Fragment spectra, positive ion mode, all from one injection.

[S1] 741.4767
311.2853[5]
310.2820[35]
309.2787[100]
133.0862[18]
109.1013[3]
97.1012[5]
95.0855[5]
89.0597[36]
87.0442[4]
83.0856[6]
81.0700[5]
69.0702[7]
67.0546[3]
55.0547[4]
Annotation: Ion C38H70NaO12+, likely [M+Na]+ of C38H70O12; structure open. Another ion of the same compound would help confirm this. RT 412 s.
Fragment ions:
  69.0702 C5H9+
  81.0700 C6H9+
  83.0856 C6H11+
  89.0597 C4H9O2+
  95.0855 C7H11+
  97.1012 C7H13+
  133.0862 C6H13O3+
  309.2787 C20H37O2+

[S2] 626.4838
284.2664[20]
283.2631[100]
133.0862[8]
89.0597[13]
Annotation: Likely CCCCCCCCCCCCCCCC(=O)OCCOCCOCCOCCOCCOCCOCCOCCO or a close isomer (C32H64O10, [M+NH4]+). Class: Fatty Acyls. RT 413 s.
Chance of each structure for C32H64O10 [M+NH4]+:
  CCCCCCCCCCCCCCCC(=O)OCCOCCOCCOCCOCCOCCOCCOCCO: 0.79
  not listed: 0.21
Fragment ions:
  89.0597 C4H9O2+
  133.0862 C6H13O3+
  283.2631 C18H35O2+

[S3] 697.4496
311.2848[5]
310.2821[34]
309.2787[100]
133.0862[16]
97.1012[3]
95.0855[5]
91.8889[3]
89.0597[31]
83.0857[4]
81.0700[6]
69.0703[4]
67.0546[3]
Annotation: By mass alone: 133.0862 C6H13O3+, 95.0855 C7H11+, 89.0597 C4H9O2+, 81.0700 C6H9+. Often a marker: 133.0862 (polyethylene glycol unit), 89.0597 (polyethylene glycol unit); isomers are possible. No confident formula. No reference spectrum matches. RT 413 s.

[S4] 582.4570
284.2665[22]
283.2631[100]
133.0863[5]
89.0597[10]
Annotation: Likely CCCCCCCCCCCCCCCC(=O)OCCOCCOCCOCCOCCOCCOCCO or a close isomer (C30H60O9, [M+NH4]+). Class: Fatty Acyls. RT 415 s.
Chance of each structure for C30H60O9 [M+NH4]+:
  CCCCCCCCCCCCCCCC(=O)OCCOCCOCCOCCOCCOCCOCCO: 0.75
  not listed: 0.25
Fragment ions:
  89.0597 C4H9O2+
  133.0863 C6H13O3+
  283.2631 C18H35O2+

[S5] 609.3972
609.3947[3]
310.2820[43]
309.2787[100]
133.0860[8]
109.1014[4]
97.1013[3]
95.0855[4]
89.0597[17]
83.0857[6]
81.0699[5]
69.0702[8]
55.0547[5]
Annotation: By mass alone: 133.0860 C6H13O3+, 89.0597 C4H9O2+, 83.0857 C6H11+, 69.0702 C5H9+. Often a marker: 89.0597 (polyethylene glycol unit); isomers are possible. No confident formula. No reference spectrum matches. RT 417 s.

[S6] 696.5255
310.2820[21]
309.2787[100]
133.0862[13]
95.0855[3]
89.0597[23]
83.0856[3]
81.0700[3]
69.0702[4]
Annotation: [M+NH4]+ of C36H70O11; a weak lead is CCCCCCCCC=CCCCCCCCC(=O)OCCOCCOCCOCCOCCOCCOCCOCCOCCO or something close to it. Class: Fatty Acyls. RT 417 s.
Chance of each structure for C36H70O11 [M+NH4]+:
  CCCCCCCCC=CCCCCCCCC(=O)OCCOCCOCCOCCOCCOCCOCCOCCOCCO: 0.65
  not listed: 0.35
Fragment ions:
  69.0702 C5H9+
  89.0597 C4H9O2+
  133.0862 C6H13O3+
  309.2787 C20H37O2+

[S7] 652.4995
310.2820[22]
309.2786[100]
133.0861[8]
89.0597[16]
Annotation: [M+NH4]+ of C34H66O10; a weak lead is CCCCCCCCC=CCCCCCCCC(=O)OCCOCCOCCOCCOCCOCCOCCOCCO or something close to it. Class: Fatty Acyls. RT 418 s.
Chance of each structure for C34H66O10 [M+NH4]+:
  CCCCCCCCC=CCCCCCCCC(=O)OCCOCCOCCOCCOCCOCCOCCOCCO: 0.59
  not listed: 0.41
Fragment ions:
  309.2786 C20H37O2+

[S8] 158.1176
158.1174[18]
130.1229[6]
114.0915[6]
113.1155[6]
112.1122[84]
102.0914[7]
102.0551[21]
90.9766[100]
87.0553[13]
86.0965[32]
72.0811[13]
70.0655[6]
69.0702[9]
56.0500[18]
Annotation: Ion C8H16NO2+, likely [M+H]+ of C8H15NO2; structure open. Class: Carboxylic acids and derivatives. RT 419 s.
Chance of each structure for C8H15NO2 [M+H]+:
  2-(ethenylamino)-4-methylpentanoic acid, C=CNC(CC(C)C)C(=O)O: 0.11
  2-methyl-4-(2-methylpropyl)-1,3-oxazolidin-5-one, CC(C)CC1NC(C)OC1=O: 0.11
  not listed: 0.78
Fragment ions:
  56.0500 C3H6N+
  69.0702 C5H9+ (C3H7NO2 lost)
  70.0655 C4H8N+ (C4H8O2 lost)
  72.0811 C4H10N+ (C4H6O2 lost)
  86.0965 C5H12N+ (C3H4O2 lost)
  102.0551 C4H8NO2+ (C4H8 lost)
  102.0914 C5H12NO+ (C3H4O lost)
  112.1122 C7H14N+ (CH2O2 lost)
  114.0915 C6H12NO+ (C2H4O lost)
  130.1229 C7H16NO+ (CO lost)
  158.1174 precursor

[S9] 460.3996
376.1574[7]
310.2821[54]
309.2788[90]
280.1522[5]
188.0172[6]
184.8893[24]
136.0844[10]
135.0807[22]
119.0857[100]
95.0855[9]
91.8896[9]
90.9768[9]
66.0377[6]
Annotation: By mass alone: 135.0807 C9H11O+, 119.0857 C9H11+, 95.0855 C7H11+. No confident formula. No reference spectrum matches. RT 425 s.

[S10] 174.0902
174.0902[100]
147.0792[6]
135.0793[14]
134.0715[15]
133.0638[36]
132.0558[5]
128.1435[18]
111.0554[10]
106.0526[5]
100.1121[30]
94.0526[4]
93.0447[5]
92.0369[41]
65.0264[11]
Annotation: Neutral losses: HCN to 147.0792. By mass alone: 134.0715 C7H8N3+, 132.0558 C7H6N3+, 100.1121 C6H14N+. No confident formula. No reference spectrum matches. RT 429 s.

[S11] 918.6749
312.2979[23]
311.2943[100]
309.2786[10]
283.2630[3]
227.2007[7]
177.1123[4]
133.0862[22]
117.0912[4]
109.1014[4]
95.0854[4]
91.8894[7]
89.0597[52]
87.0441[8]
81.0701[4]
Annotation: [M+NH4]+ of C46H92O16; a weak lead is CCCCCCCCCCCCCCCCCC(=O)OCCOCCOCCOCCOCCOCCOCCOCCOCCOCCOCCOCCOCCOCCO or something close to it. Class: Fatty Acyls. RT 436 s.
Chance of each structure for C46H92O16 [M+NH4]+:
  CCCCCCCCCCCCCCCCCC(=O)OCCOCCOCCOCCOCCOCCOCCOCCOCCOCCOCCOCCOCCOCCO: 0.68
  not listed: 0.32
Fragment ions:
  81.0701 C6H9+
  87.0441 C4H7O2+
  89.0597 C4H9O2+
  133.0862 C6H13O3+
  227.2007 C14H27O2+
  309.2786 C20H37O2+
  311.2943 C20H39O2+

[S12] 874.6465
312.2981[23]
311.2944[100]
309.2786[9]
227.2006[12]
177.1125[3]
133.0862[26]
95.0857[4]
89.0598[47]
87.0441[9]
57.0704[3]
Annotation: Ion C44H92NO15+, likely [M+NH4]+ of C44H88O15; structure open. RT 437 s.
Chance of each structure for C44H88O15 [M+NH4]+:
  CCCCCCCCCCCCCCCCCC(=O)OCCOCCOCCOCCOCCOCCOCCOCCOCCOCCOCCOCCOCCO (in silico): 0.22
  not listed: 0.78
Fragment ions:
  87.0441 C4H7O2+
  89.0598 C4H9O2+
  133.0862 C6H13O3+
  227.2006 C14H27O2+
  309.2786 C20H37O2+
  311.2944 C20H39O2+

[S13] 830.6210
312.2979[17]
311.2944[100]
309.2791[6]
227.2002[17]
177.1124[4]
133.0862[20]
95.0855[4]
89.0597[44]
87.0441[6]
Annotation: Likely CCCCCCCCCCCCCCCCCC(=O)OCCOCCOCCOCCOCCOCCOCCOCCOCCOCCOCCOCCO or a close isomer (C42H84O14, [M+NH4]+). Class: Fatty Acyls. RT 438 s.
Chance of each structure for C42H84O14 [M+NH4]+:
  CCCCCCCCCCCCCCCCCC(=O)OCCOCCOCCOCCOCCOCCOCCOCCOCCOCCOCCOCCO: 0.71
  not listed: 0.29
Fragment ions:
  87.0441 C4H7O2+
  89.0597 C4H9O2+
  133.0862 C6H13O3+
  177.1124 C8H17O4+
  227.2002 C14H27O2+
  309.2791 C20H37O2+
  311.2944 C20H39O2+

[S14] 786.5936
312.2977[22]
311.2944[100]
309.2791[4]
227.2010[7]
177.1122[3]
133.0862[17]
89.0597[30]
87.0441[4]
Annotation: [M+NH4]+ of C40H80O13; a weak lead is CCCCCCCCCCCCCCCCCC(=O)OCCOCCOCCOCCOCCOCCOCCOCCOCCOCCOCCO or something close to it. Class: Fatty Acyls. RT 439 s.
Chance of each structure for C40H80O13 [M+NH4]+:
  CCCCCCCCCCCCCCCCCC(=O)OCCOCCOCCOCCOCCOCCOCCOCCOCCOCCOCCO: 0.67
  not listed: 0.33
Fragment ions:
  89.0597 C4H9O2+
  133.0862 C6H13O3+
  227.2010 C14H27O2+
  309.2791 C20H37O2+
  311.2944 C20H39O2+

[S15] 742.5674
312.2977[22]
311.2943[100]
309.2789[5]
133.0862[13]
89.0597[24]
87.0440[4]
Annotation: [M+NH4]+ of C38H76O12; a weak lead is CCCCCCCCCCCCCCCCCC(=O)OCCOCCOCCOCCOCCOCCOCCOCCOCCOCCO or something close to it. Class: Fatty Acyls. RT 440 s.
Chance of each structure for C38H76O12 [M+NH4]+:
  CCCCCCCCCCCCCCCCCC(=O)OCCOCCOCCOCCOCCOCCOCCOCCOCCOCCO: 0.64
  not listed: 0.36
Fragment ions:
  89.0597 C4H9O2+
  133.0862 C6H13O3+
  309.2789 C20H37O2+
  311.2943 C20H39O2+

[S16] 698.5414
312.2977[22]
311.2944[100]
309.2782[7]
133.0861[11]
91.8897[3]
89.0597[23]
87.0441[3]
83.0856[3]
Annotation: Likely CCCCCCCCCCCCCCCCCC(=O)OCCOCCOCCOCCOCCOCCOCCOCCOCCO or a close isomer (C36H72O11, [M+NH4]+). Class: Fatty Acyls. RT 442 s.
Chance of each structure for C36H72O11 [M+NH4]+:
  CCCCCCCCCCCCCCCCCC(=O)OCCOCCOCCOCCOCCOCCOCCOCCOCCO: 0.73
  not listed: 0.27
Fragment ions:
  89.0597 C4H9O2+
  133.0861 C6H13O3+
  309.2782 C20H37O2+
  311.2944 C20H39O2+

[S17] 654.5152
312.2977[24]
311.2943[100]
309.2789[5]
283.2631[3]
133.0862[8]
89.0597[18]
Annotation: Likely CCCCCCCCCCCCCCCCCC(=O)OCCOCCOCCOCCOCCOCCOCCOCCO or a close isomer (C34H68O10, [M+NH4]+). Class: Fatty Acyls. RT 443 s.
Chance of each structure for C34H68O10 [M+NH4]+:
  CCCCCCCCCCCCCCCCCC(=O)OCCOCCOCCOCCOCCOCCOCCOCCO: 0.73
  not listed: 0.27
Fragment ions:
  309.2789 C20H37O2+
  311.2943 C20H39O2+

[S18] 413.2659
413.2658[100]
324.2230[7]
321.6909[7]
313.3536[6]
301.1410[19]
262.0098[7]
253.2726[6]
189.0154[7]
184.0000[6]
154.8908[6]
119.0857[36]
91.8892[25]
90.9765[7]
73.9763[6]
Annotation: Ion formula C24H38NaO4+; adduct and structure open. A better scan would help confirm this. RT 449 s.

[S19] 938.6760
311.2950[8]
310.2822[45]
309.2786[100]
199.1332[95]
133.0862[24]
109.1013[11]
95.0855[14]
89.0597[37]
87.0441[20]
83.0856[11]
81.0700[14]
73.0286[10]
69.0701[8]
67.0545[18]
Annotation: By mass alone: 133.0862 C6H13O3+, 109.1013 C8H13+, 95.0855 C7H11+, 89.0597 C4H9O2+, 87.0441 C4H7O2+, 83.0856 C6H11+, 81.0700 C6H9+, 73.0286 C3H5O2+, 69.0701 C5H9+, 67.0545 C5H7+. Often a marker: 133.0862 (polyethylene glycol unit), 89.0597 (polyethylene glycol unit); isomers are possible. No confident formula. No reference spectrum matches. RT 450 s.

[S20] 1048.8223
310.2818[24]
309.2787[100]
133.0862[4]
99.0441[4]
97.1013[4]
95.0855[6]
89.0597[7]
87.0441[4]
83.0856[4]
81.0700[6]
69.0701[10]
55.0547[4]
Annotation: Ion C58H114NO14+, likely [M+NH4]+ of C58H110O14; structure open. RT 461 s.
Chance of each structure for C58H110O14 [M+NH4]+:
  CCCCCCCCC=CCCCCCCCC(=O)OCCOCCOCCOCCOCCOCCOCCOCCOCCOCCOCCOC(=O)CCCCCCCC=CCCCCCCCC (in silico): 0.20
  not listed: 0.80
Fragment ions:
  55.0547 C4H7+
  69.0701 C5H9+
  81.0700 C6H9+
  83.0856 C6H11+
  87.0441 C4H7O2+
  95.0855 C7H11+
  99.0441 C5H7O2+
  309.2787 C20H37O2+

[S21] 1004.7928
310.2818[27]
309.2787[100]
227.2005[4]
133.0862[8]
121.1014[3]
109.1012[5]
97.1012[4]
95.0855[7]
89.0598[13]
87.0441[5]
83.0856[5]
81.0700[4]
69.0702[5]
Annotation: Ion C56H110NO13+, likely [M+NH4]+ of C56H106O13; structure open. RT 467 s.
Chance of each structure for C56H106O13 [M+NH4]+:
  CCCCCCCCC=CCCCCCCCC(=O)OCCOCCOCCOCCOCCOCCOCCOCCOCCOCCOC(=O)CCCCCCCC=CCCCCCCCC (in silico): 0.14
  not listed: 0.86
Fragment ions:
  69.0702 C5H9+
  81.0700 C6H9+
  83.0856 C6H11+
  87.0441 C4H7O2+
  95.0855 C7H11+
  109.1012 C8H13+
  309.2787 C20H37O2+

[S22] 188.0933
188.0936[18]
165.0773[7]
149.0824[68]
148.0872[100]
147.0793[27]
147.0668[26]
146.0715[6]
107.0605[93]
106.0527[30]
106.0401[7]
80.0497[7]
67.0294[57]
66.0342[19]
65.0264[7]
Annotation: Best ion formula, uncertain: C9H10N5+. This spectrum alone may not be enough to confirm it. RT 469 s.
Fragment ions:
  66.0342 C4H4N+
  67.0294 C3H3N2+
  80.0497 C5H6N+
  106.0401 C5H4N3+ (C4H6N2 lost)
  106.0527 C6H6N2+•
  107.0605 C6H7N2+ (C3H3N3 lost)
  146.0715 C8H8N3+ (CH2N2 lost)
  147.0668 C7H7N4+ (C2H3N lost)
  147.0793 C8H9N3+•
  148.0872 C8H10N3+ (CN2 lost)
  149.0824 C7H9N4+ (C2HN lost)
  188.0936 precursor

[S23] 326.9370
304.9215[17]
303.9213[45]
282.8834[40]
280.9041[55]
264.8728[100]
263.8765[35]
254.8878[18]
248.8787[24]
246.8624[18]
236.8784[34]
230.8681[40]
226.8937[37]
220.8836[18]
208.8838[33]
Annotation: Reads as inorganic or metal-containing ion. RT 505 s.

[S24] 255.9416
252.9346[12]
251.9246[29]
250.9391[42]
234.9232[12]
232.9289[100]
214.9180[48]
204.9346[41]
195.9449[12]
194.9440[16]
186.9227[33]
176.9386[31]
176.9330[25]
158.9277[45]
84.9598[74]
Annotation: Reads as inorganic or metal-containing ion. RT 505 s.

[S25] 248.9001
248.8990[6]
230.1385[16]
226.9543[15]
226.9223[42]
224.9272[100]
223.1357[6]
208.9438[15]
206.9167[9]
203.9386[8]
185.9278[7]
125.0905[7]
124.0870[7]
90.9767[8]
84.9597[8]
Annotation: Reads as inorganic or metal-containing ion. RT 510 s.

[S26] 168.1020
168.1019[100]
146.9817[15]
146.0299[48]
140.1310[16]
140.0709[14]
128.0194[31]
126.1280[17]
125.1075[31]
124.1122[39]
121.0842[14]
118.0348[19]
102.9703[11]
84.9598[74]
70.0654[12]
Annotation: Ion C9H14NO2+, likely [M+H]+ of C9H13NO2; structure open. RT 527 s.

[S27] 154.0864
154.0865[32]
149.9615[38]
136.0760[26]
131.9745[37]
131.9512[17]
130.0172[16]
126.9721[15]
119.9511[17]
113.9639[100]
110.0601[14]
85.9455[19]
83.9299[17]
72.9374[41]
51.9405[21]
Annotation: Best ion formula, uncertain: C8H12NO2+. This spectrum alone may not be enough to confirm it. Some main peaks are unassigned, so the spectrum may be mixed. RT 536 s.

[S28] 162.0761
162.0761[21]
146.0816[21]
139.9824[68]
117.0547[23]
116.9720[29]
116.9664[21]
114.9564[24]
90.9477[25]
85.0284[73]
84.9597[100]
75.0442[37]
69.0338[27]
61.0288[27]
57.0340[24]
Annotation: Ion formula C6H12NO4+; adduct and structure open. RT 543 s.

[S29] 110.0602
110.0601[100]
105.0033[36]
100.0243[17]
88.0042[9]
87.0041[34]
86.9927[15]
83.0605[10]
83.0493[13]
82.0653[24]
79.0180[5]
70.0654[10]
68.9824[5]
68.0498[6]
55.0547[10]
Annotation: Ion formula C6H8NO+; adduct and structure open. Another ion of the same compound would help confirm this. RT 545 s.

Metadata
Source: Lactobacillus reuteri
Instrument: Q Exactive
Preparation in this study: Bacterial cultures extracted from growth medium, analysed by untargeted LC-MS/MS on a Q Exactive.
Strain: G000016825 | Limosilactobacillus reuteri CF48-3A
Project: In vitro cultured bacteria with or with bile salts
